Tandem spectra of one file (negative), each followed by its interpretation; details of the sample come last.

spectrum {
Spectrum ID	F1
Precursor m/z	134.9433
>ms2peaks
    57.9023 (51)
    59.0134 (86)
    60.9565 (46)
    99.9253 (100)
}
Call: Reads as inorganic or metal-containing ion. The spectrum may be mixed. Retention time: 18.2 min. Collision energy 35.

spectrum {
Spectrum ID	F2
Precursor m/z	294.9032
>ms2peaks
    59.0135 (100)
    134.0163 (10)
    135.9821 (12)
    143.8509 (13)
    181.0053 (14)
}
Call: Likely salt cluster ion: C4H6O8ClK2-. This scan alone may not settle the call. Retention time: 18.2 min. Collision energy 35.

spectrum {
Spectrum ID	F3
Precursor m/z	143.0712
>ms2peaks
    54.9678 (3)
    59.0135 (100) C2H3O2- (C5H8O lost)
    80.9164 (6)
}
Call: Likely formula C7H12O3 ([M-H]-, ion C7H11O3-). The spectrum may be mixed. Retention time: 18.2 min. Collision energy 35.

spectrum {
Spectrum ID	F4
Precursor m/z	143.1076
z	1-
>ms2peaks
    59.0135 (100) C2H3O2- (C6H12 lost)
    80.9165 (5)
    118.1431 (3)
    118.8635 (3)
    135.0209 (3)
    143.1071 (19) C8H15O2- (precursor)
}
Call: Likely formula C8H16O2 ([M-H]-, ion C8H15O2-). Retention time: 18.2 min. Collision energy 35.
Possible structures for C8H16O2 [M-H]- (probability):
Hexyl acetate, CCCCCCOC(C)=O: 0.25
not listed: 0.75

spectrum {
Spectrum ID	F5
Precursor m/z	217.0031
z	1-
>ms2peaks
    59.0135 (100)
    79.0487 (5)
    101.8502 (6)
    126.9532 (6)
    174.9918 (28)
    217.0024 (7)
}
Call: Precursor loses C2H2O to 174.9918. Retention time: 18.2 min. Collision energy 35.

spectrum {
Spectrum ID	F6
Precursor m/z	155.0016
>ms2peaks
    59.0135 (100) C2H3O2- (CH4O3S lost)
}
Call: Best ion formula, uncertain: C3H7O5S-. This spectrum alone may not be enough to confirm it. Retention time: 18.2 min. Collision energy 35.
Possible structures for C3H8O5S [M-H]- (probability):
LLQ, O=S(=O)(O)CC(O)CO: 0.45
2,2-dihydroxypropane-1-sulfonic acid, CC(O)(O)CS(=O)(=O)O: 0.03
not listed: 0.52

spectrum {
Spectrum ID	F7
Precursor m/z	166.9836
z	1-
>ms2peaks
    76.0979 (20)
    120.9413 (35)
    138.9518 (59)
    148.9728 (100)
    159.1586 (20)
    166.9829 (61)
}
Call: Reads as inorganic or metal-containing ion. Retention time: 18.2 min. Collision energy 35.

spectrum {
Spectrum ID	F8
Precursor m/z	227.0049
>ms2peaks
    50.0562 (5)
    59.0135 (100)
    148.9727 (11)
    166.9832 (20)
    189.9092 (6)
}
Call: Precursor loses C2H4O2 to 166.9832. Retention time: 18.2 min. Collision energy 35.

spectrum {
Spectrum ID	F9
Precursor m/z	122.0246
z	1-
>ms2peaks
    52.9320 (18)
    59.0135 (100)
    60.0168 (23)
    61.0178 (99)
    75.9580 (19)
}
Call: The ion is C6H4NO2-. This scan alone may not settle the call. Retention time: 18.2 min. Collision energy 35.

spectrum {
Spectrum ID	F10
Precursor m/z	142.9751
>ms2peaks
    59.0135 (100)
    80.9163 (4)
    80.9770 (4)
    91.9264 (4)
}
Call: Best ion formula, uncertain: C2H4ClO5-. Another ion of the same compound would help confirm this. The spectrum may be mixed. Retention time: 18.3 min. Collision energy 35.

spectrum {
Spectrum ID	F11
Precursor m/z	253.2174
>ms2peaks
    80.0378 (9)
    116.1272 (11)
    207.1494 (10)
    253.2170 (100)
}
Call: Best ion formula, uncertain: C16H29O2-. Retention time: 18.3 min. Collision energy 35.

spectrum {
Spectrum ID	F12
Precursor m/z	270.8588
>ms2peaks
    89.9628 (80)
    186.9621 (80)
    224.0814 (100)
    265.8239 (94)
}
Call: Reads as inorganic or metal-containing ion. Retention time: 18.3 min. Collision energy 35.

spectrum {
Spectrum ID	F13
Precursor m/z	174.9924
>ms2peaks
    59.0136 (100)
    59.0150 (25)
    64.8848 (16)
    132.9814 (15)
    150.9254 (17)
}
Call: Precursor loses C2H2O to 132.9814. Retention time: 18.3 min. Collision energy 35.

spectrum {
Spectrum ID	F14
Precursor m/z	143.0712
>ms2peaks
    59.0135 (100) C2H3O2- (C5H8O lost)
    80.9163 (7)
    80.9370 (4)
    136.9511 (3)
}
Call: Likely formula C7H12O3 ([M-H]-, ion C7H11O3-). The spectrum may be mixed. Retention time: 18.3 min. Collision energy 35.

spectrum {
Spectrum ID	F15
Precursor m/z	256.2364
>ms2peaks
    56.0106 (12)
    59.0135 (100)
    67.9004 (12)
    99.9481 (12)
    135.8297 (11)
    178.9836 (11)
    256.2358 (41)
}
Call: Likely formula C16H32O2 ([M-H]-, ion C16H31O2-). Class: Fatty Acyls. What was isolated is the M+1 isotope of that ion. Retention time: 18.3 min. Collision energy 35.

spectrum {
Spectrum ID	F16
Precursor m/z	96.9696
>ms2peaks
    60.9928 (100) CHO3- (HCl lost)
    67.0272 (10)
    75.8920 (9)
    78.9587 (54) CClO2- (H2O lost)
    93.9708 (10)
}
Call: Likely formula CH3ClO3 ([M-H]-, ion CH2ClO3-). This scan alone may not settle the call. Retention time: 18.3 min. Collision energy 35.
Possible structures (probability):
chloromethanetriol, OC(O)(O)Cl as [M-H]-: 0.28
Carbonic acid, O=C(O)O as [M+Cl]-: 0.09
not listed: 0.63

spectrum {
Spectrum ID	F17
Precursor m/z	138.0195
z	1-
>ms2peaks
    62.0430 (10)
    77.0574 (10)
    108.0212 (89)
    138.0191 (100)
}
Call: Likely formula C6H5NO3 ([M-H]-, ion C6H4NO3-). Retention time: 18.3 min. Collision energy 35.

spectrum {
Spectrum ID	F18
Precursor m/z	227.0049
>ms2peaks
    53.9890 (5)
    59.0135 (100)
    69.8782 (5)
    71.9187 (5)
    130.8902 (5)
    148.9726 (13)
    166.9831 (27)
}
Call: Precursor loses C2H4O2 to 166.9831. Retention time: 18.3 min. Collision energy 35.

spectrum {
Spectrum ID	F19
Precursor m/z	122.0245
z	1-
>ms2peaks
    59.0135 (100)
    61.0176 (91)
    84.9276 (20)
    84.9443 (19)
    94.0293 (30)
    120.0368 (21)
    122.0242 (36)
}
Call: Likely formula C6H5NO2 ([M-H]-, ion C6H4NO2-). Retention time: 18.3 min. Collision energy 35.

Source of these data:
Organism or sample type: Vibrio cholerae
MS platform: Thermo Fusion Orbitrap
Sample: strain: N16961 background; material: bacterial cells; method: hilic neg; factor: mutanat; sample source: Bacterial origin
Title: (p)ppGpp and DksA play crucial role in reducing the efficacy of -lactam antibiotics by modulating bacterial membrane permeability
